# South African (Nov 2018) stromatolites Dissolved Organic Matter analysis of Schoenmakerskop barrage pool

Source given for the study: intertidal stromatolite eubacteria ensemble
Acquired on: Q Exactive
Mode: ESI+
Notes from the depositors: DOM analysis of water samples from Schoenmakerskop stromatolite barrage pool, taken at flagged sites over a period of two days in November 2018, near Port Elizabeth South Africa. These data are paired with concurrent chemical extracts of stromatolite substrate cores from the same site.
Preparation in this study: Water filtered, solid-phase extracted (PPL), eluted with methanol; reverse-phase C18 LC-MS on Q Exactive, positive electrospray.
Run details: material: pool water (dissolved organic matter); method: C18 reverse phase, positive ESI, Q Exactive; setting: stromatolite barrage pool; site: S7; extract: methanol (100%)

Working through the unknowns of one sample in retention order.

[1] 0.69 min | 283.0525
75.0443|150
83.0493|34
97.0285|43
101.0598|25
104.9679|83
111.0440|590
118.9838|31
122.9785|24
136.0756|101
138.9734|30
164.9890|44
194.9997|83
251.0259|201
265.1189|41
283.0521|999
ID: Precursor loses CH4O to 251.0259. Fragments with one fitting formula: 97.0285 C5H5O2+, 83.0493 C5H7O+, 75.0443 C3H7O2+.

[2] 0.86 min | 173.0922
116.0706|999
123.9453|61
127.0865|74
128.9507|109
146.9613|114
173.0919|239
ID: [M+H]+ of C7H12N2O3; probably Glycyl-L-proline, NCC(=O)N1CCCC1C(=O)O or a near isomer. Likely class: Carboxylic acids and derivatives. Confidence 0.73.
Possible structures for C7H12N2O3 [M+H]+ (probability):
  Glycyl-L-proline, NCC(=O)N1CCCC1C(=O)O (73%)
  not listed (27%)

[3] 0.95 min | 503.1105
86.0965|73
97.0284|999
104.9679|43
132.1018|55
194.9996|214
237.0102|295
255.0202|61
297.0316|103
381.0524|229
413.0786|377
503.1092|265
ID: Fragments with one fitting formula: 132.1018 C6H14NO2+, 97.0284 C5H5O2+, 86.0965 C5H12N+.

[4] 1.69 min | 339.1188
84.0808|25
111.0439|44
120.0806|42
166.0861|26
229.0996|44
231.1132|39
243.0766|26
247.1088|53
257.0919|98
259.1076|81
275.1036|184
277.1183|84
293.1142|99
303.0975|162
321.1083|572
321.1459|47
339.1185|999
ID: Precursor loses H2O to 321.1083, 2 H2O to 303.0975, CH2O2 to 293.1142, CH2O2 + H2O to 275.1036. Likely formula C15H18N2O7 ([M+H]+, ion C15H19N2O7+). Confidence 0.71.

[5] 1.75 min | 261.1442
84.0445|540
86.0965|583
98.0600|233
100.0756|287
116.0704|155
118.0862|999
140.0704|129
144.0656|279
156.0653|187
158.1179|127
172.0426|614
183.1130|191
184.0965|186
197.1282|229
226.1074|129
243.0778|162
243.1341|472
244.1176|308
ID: Precursor loses NH3 to 244.1176, H2O to 243.1341, H2O + NH3 to 226.1074, CH2O2 + H2O to 197.1282. Likely formula C11H20N2O5 ([M+H]+, ion C11H21N2O5+). Likely class: Carboxylic acids and derivatives. Confidence 0.81.

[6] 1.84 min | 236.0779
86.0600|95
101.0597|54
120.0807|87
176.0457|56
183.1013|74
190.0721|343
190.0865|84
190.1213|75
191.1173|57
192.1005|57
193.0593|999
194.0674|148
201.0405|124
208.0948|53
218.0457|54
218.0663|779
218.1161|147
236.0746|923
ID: Precursor loses H2O to 218.0663, H2O + NH3 to 201.0405, C2H2O to 194.0674, CH2O2 to 190.0721. Fragments with one fitting formula: 120.0807 C8H10N+, 101.0597 C5H9O2+, 86.0600 C4H8NO+.

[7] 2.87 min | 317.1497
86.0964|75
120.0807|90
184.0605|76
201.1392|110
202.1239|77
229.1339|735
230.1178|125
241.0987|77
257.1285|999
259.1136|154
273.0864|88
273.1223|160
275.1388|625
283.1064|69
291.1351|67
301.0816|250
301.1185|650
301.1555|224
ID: Precursor loses C2H2O to 275.1388, C2H4O2 to 257.1285. Likely formula C17H20N2O4 ([M+H]+, ion C17H21N2O4+). Confidence 0.79.

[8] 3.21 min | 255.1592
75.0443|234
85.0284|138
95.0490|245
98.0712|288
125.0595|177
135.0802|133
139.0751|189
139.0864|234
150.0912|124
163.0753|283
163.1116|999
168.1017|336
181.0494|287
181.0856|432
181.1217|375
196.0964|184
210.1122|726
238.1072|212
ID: Fragments with one fitting formula: 163.1116 C11H15O+, 135.0802 C9H11O+, 125.0595 C7H9O2+, 98.0712 C4H8N3+, 95.0490 C6H7O+, 85.0284 C4H5O2+, 75.0443 C3H7O2+.

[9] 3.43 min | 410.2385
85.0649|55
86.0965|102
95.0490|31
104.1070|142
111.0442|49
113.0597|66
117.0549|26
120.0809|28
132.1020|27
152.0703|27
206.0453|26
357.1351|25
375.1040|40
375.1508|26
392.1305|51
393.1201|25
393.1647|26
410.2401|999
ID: Ion formula probably C18H36NO9+. Another ion of the same compound would help confirm this. Confidence 0.54.

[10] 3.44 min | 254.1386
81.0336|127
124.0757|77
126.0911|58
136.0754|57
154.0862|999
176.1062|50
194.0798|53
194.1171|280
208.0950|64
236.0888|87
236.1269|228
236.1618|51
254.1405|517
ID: Precursor loses H2O to 236.1269, C2H4O2 to 194.1171. Fragments with one fitting formula: 154.0862 C8H12NO2+, 136.0754 C8H10NO+, 126.0911 C7H12NO+, 124.0757 C7H10NO+, 81.0336 C5H5O+. Formula candidates: C13H20NO4+ (score 0.90, explains 55%). Top candidate: [M+H]+ of C13H19NO4.

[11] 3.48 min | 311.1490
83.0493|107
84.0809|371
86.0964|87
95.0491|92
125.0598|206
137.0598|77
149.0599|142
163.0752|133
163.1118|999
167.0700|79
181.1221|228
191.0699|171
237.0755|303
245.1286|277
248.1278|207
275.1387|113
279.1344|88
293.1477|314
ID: Fragments with one fitting formula: 163.1118 C11H15O+, 137.0598 C8H9O2+, 125.0598 C7H9O2+, 95.0491 C6H7O+, 86.0964 C5H12N+, 84.0809 C5H10N+, 83.0493 C5H7O+.

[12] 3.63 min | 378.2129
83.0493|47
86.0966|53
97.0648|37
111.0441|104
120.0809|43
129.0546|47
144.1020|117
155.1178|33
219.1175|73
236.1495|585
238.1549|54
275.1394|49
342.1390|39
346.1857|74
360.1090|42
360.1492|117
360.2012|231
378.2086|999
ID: Precursor loses H2O to 360.2012, CH4O to 346.1857. Formula candidates: C17H32NO8+ (score 0.89, explains 63%). Top candidate: [M+H]+ of C17H31NO8. Under C17H32NO8+: peaks explained: 360.2012 C17H30NO7+, 236.1495 C10H22NO5+.

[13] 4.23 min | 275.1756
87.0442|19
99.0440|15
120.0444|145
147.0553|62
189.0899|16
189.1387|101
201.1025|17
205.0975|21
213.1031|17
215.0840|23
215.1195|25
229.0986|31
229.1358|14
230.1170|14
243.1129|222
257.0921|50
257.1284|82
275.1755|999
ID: Fragments with one fitting formula: 99.0440 C5H7O2+, 87.0442 C4H7O2+.

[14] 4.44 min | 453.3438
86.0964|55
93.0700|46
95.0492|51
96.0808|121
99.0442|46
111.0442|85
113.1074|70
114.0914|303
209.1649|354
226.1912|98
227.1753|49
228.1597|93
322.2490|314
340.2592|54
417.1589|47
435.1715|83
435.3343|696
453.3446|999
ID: Assigned ions: 322.2490 C18H32N3O2+, 209.1649 C12H21N2O+, 114.0914 C6H12NO+, 96.0808 C6H10N+. The ion is C24H45N4O4+. Likely class: Lactams. Confidence 0.99.

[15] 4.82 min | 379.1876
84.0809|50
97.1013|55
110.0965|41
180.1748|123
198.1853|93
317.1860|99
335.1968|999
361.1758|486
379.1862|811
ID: Precursor loses H2O to 361.1758, CO2 to 335.1968. Main product ions: 361.1758 C19H25N2O5+, 335.1968 C18H27N2O4+, 317.1860 C18H25N2O3+, 180.1748 C12H22N+, 97.1013 C7H13+, 84.0809 C5H10N+. Ion formula probably C19H27N2O6+. Confidence 0.53.
